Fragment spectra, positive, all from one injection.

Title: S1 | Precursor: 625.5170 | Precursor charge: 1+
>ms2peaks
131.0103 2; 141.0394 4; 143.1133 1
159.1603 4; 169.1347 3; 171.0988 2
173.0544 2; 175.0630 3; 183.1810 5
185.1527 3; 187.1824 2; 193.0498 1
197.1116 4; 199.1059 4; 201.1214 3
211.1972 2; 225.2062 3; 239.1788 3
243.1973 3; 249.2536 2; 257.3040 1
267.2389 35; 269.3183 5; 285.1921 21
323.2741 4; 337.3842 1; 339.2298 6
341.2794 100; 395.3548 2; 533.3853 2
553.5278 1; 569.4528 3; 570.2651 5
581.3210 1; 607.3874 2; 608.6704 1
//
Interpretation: Best ion formula, uncertain: C41H69O4+. This scan alone may not settle the call. Some main peaks are unassigned, so the spectrum may be mixed. Observed at 40.8 min.

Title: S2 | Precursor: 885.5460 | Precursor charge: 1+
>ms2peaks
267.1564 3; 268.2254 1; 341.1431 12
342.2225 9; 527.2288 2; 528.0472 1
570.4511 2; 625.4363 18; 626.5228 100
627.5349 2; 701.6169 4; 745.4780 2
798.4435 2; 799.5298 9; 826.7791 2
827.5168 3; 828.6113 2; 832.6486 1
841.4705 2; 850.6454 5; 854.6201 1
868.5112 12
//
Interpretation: The ion is C47H82O13P+. This scan alone may not settle the call. Observed at 40.8 min.

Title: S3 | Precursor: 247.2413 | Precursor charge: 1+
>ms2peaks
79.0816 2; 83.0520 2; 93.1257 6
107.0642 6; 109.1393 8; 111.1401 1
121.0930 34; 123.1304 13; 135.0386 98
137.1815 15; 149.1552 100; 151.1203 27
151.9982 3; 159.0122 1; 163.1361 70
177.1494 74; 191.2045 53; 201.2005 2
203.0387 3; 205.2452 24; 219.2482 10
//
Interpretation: The ion is C18H31+. This scan alone may not settle the call. Some main peaks are unassigned, so the spectrum may be mixed. Observed at 40.9 min.

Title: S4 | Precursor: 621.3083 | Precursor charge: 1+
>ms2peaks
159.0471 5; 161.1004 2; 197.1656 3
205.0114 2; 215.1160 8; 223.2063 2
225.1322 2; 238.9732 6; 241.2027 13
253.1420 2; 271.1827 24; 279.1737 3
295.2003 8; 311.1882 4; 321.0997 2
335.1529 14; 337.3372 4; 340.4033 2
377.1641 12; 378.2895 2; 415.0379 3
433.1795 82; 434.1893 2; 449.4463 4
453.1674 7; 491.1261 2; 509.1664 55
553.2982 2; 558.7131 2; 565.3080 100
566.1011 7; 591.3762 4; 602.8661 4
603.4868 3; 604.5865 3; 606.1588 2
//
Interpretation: The ion is C33H51O7P2+. This scan alone may not settle the call. Observed at 41.1 min.

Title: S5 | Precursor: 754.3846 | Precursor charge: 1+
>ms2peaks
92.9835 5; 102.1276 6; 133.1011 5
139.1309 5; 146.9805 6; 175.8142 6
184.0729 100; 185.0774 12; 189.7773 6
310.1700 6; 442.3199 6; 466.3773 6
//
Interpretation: Low-mass fragments fit 133.1011 C10H13+, 102.1276 C6H16N+. Observed at 41.2 min.

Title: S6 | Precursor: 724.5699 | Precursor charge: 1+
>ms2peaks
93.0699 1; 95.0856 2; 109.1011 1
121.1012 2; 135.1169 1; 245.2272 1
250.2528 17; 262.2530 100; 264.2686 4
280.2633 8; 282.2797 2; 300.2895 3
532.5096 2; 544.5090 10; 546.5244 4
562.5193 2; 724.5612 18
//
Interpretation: Fragment formulas: 262.2530 C18H32N+, 250.2528 C17H32N+. Tentatively the lipid HexCer 36:3;O2 (C42H77NO8, [M+H]+). Observed at 41.3 min.

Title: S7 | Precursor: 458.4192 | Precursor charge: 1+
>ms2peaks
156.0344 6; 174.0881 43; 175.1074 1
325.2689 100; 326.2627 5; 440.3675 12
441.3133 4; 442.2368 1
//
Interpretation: The ion is C27H56NO4+. This scan alone may not settle the call. Some main peaks are unassigned, so the spectrum may be mixed. Observed at 41.4 min.

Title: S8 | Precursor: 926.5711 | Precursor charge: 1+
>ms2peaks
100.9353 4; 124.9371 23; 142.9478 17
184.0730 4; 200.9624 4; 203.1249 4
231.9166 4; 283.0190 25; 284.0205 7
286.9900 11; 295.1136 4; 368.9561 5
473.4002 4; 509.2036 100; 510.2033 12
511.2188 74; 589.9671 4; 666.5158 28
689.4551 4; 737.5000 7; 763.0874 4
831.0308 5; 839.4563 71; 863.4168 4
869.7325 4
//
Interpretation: Best ion formula, uncertain: C49H85NO13P+. Another ion of the same compound would help confirm this. Observed at 41.8 min.

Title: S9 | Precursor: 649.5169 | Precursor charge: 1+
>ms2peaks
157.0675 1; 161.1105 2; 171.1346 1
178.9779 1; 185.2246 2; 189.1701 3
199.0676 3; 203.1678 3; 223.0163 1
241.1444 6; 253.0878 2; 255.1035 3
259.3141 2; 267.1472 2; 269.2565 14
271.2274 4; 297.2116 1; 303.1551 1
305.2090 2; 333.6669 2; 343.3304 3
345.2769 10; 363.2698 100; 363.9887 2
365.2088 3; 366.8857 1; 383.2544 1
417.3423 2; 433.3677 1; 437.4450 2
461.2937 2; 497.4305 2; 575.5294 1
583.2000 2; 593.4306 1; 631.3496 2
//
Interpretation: Assigned ions: 363.2698 C26H35O+, 271.2274 C16H31O3+, 241.1444 C13H21O4+. Best ion formula, uncertain: C43H69O4+. Observed at 41.8 min.

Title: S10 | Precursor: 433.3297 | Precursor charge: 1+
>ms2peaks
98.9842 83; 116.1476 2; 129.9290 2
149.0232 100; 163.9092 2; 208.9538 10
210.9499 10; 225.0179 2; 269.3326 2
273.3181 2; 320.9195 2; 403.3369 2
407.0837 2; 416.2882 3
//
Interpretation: Best ion formula, uncertain: C27H45O4+. Observed at 41.9 min.
Structure candidates for C27H44O4 [M+H]+, most likely first: 0.16 2-O-decyl 1-O-nonyl benzene-1,2-dicarboxylate, CCCCCCCCCCOC(=O)c1ccccc1C(=O)OCCCCCCCCC; 0.84 none of these

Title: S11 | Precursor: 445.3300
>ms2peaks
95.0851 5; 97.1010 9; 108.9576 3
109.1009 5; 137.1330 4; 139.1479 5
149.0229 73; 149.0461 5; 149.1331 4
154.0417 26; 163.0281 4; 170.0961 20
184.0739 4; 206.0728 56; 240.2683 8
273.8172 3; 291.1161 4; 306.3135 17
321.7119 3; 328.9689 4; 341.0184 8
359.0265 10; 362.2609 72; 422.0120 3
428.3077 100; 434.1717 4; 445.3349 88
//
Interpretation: Low-mass fragments fit 170.0961 C12H12N+, 97.1010 C7H13+. Observed at 41.9 min.

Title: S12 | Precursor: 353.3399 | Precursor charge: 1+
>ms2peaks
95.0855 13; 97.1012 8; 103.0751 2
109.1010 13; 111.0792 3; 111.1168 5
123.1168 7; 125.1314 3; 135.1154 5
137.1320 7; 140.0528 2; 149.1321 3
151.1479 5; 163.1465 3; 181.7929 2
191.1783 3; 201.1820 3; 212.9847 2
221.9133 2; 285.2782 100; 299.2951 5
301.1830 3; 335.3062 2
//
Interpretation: Precursor loses C5H8 to 285.2782. Main product ions: 285.2782 C18H37O2+, 109.1010 C8H13+, 95.0855 C7H11+. C23H45O2+; most likely C23H44O2 as [M+H]+. No structure assigned. Observed at 42.1 min.

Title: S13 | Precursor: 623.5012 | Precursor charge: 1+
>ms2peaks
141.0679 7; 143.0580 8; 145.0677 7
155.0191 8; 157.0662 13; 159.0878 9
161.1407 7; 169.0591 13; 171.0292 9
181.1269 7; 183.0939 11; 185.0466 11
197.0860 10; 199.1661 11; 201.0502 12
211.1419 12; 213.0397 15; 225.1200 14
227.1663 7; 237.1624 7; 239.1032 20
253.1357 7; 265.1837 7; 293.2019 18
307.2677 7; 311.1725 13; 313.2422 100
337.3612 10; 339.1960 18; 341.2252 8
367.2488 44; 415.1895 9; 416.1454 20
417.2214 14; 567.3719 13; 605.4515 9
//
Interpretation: The ion is C41H67O4+. This scan alone may not settle the call. Some main peaks are unassigned, so the spectrum may be mixed. Observed at 42.2 min.

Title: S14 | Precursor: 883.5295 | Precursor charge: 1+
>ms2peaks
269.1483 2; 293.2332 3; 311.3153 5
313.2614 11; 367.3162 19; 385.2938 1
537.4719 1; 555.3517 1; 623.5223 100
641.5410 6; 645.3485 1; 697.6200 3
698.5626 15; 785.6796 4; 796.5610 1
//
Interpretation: Likely the lipid PI 38:6 (C47H79O13P, [M+H]+). This scan alone may not settle the call. Observed at 42.4 min.

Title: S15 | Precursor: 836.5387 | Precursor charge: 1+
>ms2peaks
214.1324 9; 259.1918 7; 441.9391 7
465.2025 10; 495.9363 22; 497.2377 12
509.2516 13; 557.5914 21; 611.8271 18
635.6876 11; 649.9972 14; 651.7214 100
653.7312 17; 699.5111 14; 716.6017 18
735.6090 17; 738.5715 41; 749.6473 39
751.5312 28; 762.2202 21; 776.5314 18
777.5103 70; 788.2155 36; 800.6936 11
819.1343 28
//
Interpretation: Fragments: 509.2516 C23H42O10P+, 465.2025 C22H35NaO7P+. Best ion formula, uncertain: C44H80NNaO10P+. Observed at 42.6 min.

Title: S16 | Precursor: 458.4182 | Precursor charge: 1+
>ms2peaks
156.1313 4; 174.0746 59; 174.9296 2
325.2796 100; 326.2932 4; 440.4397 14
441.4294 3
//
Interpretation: The ion is C27H56NO4+. This scan alone may not settle the call. Some main peaks are unassigned, so the spectrum may be mixed. Observed at 42.6 min.

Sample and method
Species: Mus musculus
Instrument: LTQ Orbitrap Velos
Preparation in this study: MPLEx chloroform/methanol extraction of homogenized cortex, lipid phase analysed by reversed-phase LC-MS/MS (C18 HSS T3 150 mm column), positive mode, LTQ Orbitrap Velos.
Time: 6 days
Extract: MPLEx chloroform/methanol, lipid phase
Material: brain cortex
Strain: C57BL/6J
Treatment: West Nile virus E218A mutant
Method: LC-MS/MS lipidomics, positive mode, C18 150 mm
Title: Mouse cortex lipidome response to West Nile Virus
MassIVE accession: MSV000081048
